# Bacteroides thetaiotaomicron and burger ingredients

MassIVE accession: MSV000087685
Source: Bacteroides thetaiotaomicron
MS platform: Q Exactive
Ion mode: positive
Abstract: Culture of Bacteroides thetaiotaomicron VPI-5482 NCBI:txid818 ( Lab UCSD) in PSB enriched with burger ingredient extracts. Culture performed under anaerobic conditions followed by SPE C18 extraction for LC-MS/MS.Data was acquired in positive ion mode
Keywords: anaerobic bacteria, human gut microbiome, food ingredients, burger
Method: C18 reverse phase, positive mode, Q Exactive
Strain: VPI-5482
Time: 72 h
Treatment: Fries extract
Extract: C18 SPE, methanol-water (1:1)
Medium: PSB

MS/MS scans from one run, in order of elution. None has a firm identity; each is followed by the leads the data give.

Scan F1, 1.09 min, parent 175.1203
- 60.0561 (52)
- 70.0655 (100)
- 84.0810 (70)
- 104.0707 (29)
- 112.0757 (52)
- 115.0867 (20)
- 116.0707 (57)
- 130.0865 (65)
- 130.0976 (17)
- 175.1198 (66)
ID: Low-mass fragments fit 130.0976 C5H12N3O+, 130.0865 C6H12NO2+, 116.0707 C5H10NO2+, 115.0867 C5H11N2O+, 104.0707 C4H10NO2+, 84.0810 C5H10N+, 70.0655 C4H8N+. Formula: undetermined. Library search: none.

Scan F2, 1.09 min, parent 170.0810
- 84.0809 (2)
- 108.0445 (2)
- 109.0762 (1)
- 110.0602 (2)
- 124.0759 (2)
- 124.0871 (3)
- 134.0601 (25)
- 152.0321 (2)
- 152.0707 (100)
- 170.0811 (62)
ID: [M+H]+ of C8H11NO3, probably pyridoxine, Cc1ncc(CO)c(CO)c1O. Class: Pyridines and derivatives.
Assigned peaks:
  134.0601 = C8H8NO+ (2 H2O lost)
  152.0707 = C8H10NO2+ (H2O lost)
  170.0811 = C8H12NO3+ precursor
Ranked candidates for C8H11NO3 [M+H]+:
  pyridoxine, Cc1ncc(CO)c(CO)c1O 0.79
  something else 0.21

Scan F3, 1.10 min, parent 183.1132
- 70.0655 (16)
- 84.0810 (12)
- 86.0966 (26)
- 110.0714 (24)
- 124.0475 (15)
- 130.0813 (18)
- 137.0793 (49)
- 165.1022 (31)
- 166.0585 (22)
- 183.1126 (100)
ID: Tentative composition C9H15N2O2+. May be an in-source fragment.

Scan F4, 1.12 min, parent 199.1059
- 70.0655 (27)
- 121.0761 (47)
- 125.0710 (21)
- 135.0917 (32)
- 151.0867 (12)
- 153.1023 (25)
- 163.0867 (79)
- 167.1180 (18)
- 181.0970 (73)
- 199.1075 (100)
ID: Low-mass fragments fit 167.1180 C9H15N2O+, 153.1023 C8H13N2O+, 151.0867 C8H11N2O+, 135.0917 C8H11N2+, 125.0710 C6H9N2O+, 121.0761 C7H9N2+, 70.0655 C4H8N+. Formula: undetermined. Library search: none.

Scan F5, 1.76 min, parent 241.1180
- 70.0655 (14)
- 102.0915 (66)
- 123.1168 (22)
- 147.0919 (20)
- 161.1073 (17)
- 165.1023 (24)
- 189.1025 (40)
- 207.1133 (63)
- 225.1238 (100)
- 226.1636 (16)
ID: Tentative composition C11H17N2O4+.

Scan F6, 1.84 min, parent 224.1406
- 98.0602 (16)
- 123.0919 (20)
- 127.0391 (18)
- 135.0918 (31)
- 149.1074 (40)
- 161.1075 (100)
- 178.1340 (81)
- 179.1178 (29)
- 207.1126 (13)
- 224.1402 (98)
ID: Likely formula C11H17N3O2 ([M+H]+, ion C11H18N3O2+).
Assigned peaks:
  98.0602 = C5H8NO+
  123.0919 = C7H11N2+
  135.0918 = C8H11N2+ (C3H7NO2 lost)
  149.1074 = C9H13N2+ (C2H5NO2 lost)
  161.1075 = C10H13N2+ (CH5NO2 lost)
  178.1340 = C10H16N3+ (CH2O2 lost)
  179.1178 = C10H15N2O+ (CH3NO lost)
  207.1126 = C11H15N2O2+ (NH3 lost)
  224.1402 = C11H18N3O2+ precursor

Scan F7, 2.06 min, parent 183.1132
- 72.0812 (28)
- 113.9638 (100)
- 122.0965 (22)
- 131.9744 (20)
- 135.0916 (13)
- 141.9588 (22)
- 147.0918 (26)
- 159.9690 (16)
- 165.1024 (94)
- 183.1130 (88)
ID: Ion formula C9H15N2O2+; adduct and structure open.
Assigned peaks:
  72.0812 = C4H10N+
  122.0965 = C8H12N+ (CH3NO2 lost)
  135.0916 = C8H11N2+ (CH4O2 lost)
  147.0918 = C9H11N2+ (2 H2O lost)
  165.1024 = C9H13N2O+ (H2O lost)
  183.1130 = C9H15N2O2+ precursor

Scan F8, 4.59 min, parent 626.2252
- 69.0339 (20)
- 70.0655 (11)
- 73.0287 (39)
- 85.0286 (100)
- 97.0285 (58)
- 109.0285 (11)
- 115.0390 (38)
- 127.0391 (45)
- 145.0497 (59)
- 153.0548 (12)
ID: Low-mass fragments fit 153.0548 C8H9O3+, 145.0497 C6H9O4+, 127.0391 C6H7O3+, 115.0390 C5H7O3+, 109.0285 C6H5O2+, 97.0285 C5H5O2+, 85.0286 C4H5O2+, 73.0287 C3H5O2+, 70.0655 C4H8N+, 69.0339 C4H5O+. Formula candidates: C32H36NO12+ 0.20. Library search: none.

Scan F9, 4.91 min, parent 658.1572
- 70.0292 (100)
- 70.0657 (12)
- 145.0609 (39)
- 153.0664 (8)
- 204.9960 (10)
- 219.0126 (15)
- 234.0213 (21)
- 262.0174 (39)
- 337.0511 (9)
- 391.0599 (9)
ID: Low-mass fragments fit 153.0664 C7H9N2O2+, 145.0609 C5H9N2O3+, 70.0657 C4H8N+, 70.0292 C3H4NO+. Formula: undetermined. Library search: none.

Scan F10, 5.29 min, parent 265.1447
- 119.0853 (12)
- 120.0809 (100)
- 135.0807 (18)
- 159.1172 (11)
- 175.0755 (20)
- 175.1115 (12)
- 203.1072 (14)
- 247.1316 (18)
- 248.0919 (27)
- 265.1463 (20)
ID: Low-mass fragments fit 159.1172 C12H15+, 135.0807 C9H11O+, 120.0809 C8H10N+, 119.0853 C9H11+. Formula: undetermined. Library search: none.

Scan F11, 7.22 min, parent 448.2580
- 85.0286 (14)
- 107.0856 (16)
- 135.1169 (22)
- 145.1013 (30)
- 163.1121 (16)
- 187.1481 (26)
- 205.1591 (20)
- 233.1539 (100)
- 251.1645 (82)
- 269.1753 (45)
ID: Low-mass fragments fit 163.1121 C11H15O+, 145.1013 C11H13+, 135.1169 C10H15+, 107.0856 C8H11+, 85.0286 C4H5O2+. Formula: undetermined. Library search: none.

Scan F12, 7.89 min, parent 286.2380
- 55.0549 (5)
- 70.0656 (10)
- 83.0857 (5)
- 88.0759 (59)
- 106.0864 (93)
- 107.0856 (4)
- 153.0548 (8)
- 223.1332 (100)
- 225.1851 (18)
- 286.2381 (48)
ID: Ion formula C16H32NO3+; adduct and structure open.
Assigned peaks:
  55.0549 = C4H7+
  70.0656 = C4H8N+
  83.0857 = C6H11+
  88.0759 = C4H10NO+
  106.0864 = C4H12NO2+
  225.1851 = C14H25O2+ (C2H7NO lost)
  286.2381 = C16H32NO3+ precursor

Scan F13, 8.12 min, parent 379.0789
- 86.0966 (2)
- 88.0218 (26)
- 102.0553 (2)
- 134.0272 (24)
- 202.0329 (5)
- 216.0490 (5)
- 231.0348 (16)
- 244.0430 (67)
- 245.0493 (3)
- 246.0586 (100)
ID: Formula candidates: C17H19N2O4S2+ 0.69. If right, neutral C17H18N2O4S2, [M+H]+. Assuming C17H19N2O4S2+: fragment formulas: 246.0586 C13H12NO2S+, 244.0430 C13H10NO2S+, 216.0490 C12H10NOS+, 202.0329 C11H8NOS+, 134.0272 C4H8NO2S+, 88.0218 C3H6NS+. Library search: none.

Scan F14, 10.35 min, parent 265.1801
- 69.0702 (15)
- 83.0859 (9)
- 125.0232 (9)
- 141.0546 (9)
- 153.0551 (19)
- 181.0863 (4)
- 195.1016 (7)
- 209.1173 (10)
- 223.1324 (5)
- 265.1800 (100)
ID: Likely formula C16H24O3 ([M+H]+, ion C16H25O3+).
Assigned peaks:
  69.0702 = C5H9+
  83.0859 = C6H11+
  125.0232 = C6H5O3+
  141.0546 = C7H9O3+
  153.0551 = C8H9O3+
  181.0863 = C10H13O3+ (C6H12 lost)
  195.1016 = C11H15O3+ (C5H10 lost)
  209.1173 = C12H17O3+ (C4H8 lost)
  223.1324 = C13H19O3+ (C3H6 lost)
  265.1800 = C16H25O3+ precursor
Ranked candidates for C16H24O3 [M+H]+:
  C=CCCCCCCCCc1cc(OC)cc(=O)o1 (in silico) 0.18
  something else 0.82

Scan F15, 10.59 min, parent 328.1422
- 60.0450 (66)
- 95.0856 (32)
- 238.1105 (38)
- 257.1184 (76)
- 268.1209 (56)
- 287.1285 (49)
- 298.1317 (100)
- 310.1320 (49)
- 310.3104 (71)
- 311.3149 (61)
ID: Precursor loses H2O to 310.1320, CH2O to 298.1317, C2H4O2 to 268.1209. Low-mass fragments fit 95.0856 C7H11+, 60.0450 C2H6NO+. Formula: undetermined. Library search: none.

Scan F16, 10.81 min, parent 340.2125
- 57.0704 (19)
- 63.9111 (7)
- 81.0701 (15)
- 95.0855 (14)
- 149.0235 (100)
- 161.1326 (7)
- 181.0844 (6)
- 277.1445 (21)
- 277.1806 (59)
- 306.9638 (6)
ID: Likely formula C18H26O5 ([M+NH4]+, ion C18H30NO5+). Class: Benzene and substituted derivatives.
Assigned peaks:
  57.0704 = C4H9+
  81.0701 = C6H9+
  95.0855 = C7H11+
  149.0235 = C8H5O3+
  161.1326 = C12H17+
  277.1445 = C16H21O4+ (C2H9NO lost)
  277.1806 = C17H25O3+ (CH5NO2 lost)

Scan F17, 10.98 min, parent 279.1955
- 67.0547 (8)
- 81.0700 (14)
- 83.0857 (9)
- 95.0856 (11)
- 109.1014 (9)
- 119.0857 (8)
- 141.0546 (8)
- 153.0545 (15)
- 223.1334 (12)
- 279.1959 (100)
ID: [M+H]+ of C17H26O3; probably 4-methoxy-6-undec-10-enylpyran-2-one, C=CCCCCCCCCCc1cc(OC)cc(=O)o1 or a near isomer.
Assigned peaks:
  67.0547 = C5H7+
  81.0700 = C6H9+
  83.0857 = C6H11+
  95.0856 = C7H11+
  109.1014 = C8H13+
  119.0857 = C9H11+
  141.0546 = C7H9O3+
  153.0545 = C8H9O3+
  223.1334 = C13H19O3+ (C4H8 lost)
  279.1959 = C17H27O3+ precursor
Ranked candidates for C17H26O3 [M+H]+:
  4-methoxy-6-undec-10-enylpyran-2-one, C=CCCCCCCCCCc1cc(OC)cc(=O)o1 0.73
  something else 0.27

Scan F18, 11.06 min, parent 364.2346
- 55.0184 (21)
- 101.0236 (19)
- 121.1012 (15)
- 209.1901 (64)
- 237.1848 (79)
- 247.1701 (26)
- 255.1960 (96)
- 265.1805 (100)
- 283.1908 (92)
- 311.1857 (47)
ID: [M+NH4]+ of C17H30O7; a weak lead is 3-Hydroxytetradecane-1,3,4-tricarboxylate, CCCCCCCCCCC(C(=O)O)C(O)(CCC(=O)O)C(=O)O or something close to it.
Assigned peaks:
  55.0184 = C3H3O+
  101.0236 = C4H5O3+
  121.1012 = C9H13+
  209.1901 = C14H25O+
  237.1848 = C15H25O2+
  247.1701 = C16H23O2+
  255.1960 = C15H27O3+
  265.1805 = C16H25O3+ (CH9NO4 lost)
  283.1908 = C16H27O4+ (CH7NO3 lost)
  311.1857 = C17H27O5+ (2 H2O + NH3 lost)
Ranked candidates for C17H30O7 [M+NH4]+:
  3-Hydroxytetradecane-1,3,4-tricarboxylate, CCCCCCCCCCC(C(=O)O)C(O)(CCC(=O)O)C(=O)O 0.42
  2-hydroxytetradecane-1,2,3-tricarboxylic acid, CCCCCCCCCCCC(C(=O)O)C(O)(CC(=O)O)C(=O)O 0.21
  2,3-dihydroxy-2-tridecanoylbutanedioic acid, CCCCCCCCCCCCC(=O)C(O)(C(=O)O)C(O)C(=O)O 0.04
  1-hydroxytetradecane-1,3,4-tricarboxylic acid, CCCCCCCCCCC(C(=O)O)C(CC(O)C(=O)O)C(=O)O 0.03
  something else 0.30

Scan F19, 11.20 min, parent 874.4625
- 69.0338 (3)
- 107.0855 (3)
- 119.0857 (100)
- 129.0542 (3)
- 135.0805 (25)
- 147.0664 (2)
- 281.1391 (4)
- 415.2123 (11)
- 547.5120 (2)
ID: Low-mass fragments fit 135.0805 C9H11O+, 119.0857 C9H11+. Formula: undetermined. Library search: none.
